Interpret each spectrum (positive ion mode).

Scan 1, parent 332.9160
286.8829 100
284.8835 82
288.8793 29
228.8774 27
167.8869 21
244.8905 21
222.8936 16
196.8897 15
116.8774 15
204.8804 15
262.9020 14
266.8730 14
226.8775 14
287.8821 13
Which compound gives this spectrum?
Likely inorganic or metal-containing ion. tR 10.2 min.

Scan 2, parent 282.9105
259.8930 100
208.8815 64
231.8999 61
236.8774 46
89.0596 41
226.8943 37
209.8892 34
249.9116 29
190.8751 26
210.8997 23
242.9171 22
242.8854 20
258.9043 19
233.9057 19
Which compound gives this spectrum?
Likely inorganic or metal-containing ion. tR 10.1 min.

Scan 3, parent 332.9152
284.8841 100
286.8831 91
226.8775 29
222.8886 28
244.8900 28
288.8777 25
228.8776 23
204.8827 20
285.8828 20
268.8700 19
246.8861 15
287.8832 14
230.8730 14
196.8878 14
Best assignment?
Likely inorganic or metal-containing ion. tR 10.2 min.

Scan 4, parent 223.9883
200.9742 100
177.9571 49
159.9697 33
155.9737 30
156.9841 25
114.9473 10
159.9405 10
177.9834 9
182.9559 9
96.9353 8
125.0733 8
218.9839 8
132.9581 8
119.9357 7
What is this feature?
Likely inorganic or metal-containing ion. tR 10.1 min.

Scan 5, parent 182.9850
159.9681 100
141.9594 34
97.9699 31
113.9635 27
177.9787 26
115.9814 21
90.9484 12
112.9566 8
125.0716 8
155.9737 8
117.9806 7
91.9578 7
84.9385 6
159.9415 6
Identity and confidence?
Likely inorganic or metal-containing ion. tR 10.1 min.

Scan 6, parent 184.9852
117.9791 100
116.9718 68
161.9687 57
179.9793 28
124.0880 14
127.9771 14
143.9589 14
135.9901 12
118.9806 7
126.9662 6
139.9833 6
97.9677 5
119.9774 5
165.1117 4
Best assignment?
Likely inorganic or metal-containing ion. tR 10.2 min.

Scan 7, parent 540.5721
522.5577 100 C35H72NO+ loss of H2O
540.5712 42 precursor
523.5665 31
284.3170 24
266.2976 16
256.2782 11
537.4343 10
254.3087 9
538.4456 6
285.3111 6
504.5517 5
537.4066 5
84.0860 5
428.4619 5
What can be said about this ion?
Tentative composition C35H74NO2+. tR 9.5 min.

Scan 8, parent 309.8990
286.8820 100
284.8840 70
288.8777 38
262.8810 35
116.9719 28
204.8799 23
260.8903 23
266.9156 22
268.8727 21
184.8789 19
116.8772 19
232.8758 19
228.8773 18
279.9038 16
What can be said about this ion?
Likely inorganic or metal-containing ion. tR 10.2 min.

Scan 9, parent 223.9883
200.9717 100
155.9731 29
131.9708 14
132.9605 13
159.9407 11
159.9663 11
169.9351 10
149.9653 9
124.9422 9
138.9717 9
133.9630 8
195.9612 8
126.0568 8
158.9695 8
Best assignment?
Likely inorganic or metal-containing ion. tR 10.1 min.

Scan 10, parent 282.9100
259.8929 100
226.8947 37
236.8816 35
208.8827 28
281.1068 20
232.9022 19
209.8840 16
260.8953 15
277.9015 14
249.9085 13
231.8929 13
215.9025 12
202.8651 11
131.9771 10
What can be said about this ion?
Likely inorganic or metal-containing ion. tR 10.1 min.

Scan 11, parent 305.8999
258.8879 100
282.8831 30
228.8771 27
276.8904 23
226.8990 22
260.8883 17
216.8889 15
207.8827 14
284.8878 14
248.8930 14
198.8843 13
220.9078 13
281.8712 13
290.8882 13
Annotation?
Likely inorganic or metal-containing ion. tR 10.2 min.

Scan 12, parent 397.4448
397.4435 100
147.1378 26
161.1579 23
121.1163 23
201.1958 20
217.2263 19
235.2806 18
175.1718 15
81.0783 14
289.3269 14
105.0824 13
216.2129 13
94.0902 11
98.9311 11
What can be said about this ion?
Low-mass fragments fit 147.1378 C8H19O2+. tR 9.7 min.

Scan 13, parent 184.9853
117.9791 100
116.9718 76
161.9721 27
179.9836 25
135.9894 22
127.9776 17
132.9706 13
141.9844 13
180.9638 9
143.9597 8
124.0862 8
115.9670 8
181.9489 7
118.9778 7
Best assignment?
Likely inorganic or metal-containing ion. tR 10.2 min.

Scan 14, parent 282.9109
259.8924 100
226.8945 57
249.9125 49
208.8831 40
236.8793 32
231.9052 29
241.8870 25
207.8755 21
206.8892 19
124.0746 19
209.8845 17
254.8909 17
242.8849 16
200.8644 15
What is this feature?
Likely inorganic or metal-containing ion. tR 10.1 min.

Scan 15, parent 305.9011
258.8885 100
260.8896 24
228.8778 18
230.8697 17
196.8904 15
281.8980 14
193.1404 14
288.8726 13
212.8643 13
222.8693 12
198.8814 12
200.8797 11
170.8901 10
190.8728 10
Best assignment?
Likely inorganic or metal-containing ion. tR 10.2 min.

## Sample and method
Species: Homo sapiens
Acquired on: maXis
Preparation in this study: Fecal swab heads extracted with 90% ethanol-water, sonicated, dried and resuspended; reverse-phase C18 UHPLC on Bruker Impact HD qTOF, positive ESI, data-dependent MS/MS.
Material: feces (swab extract)
Extract: 90% ethanol-water
Title: AMG Veg 500 09222016
Tags: fecal, American Gut, plant eaters
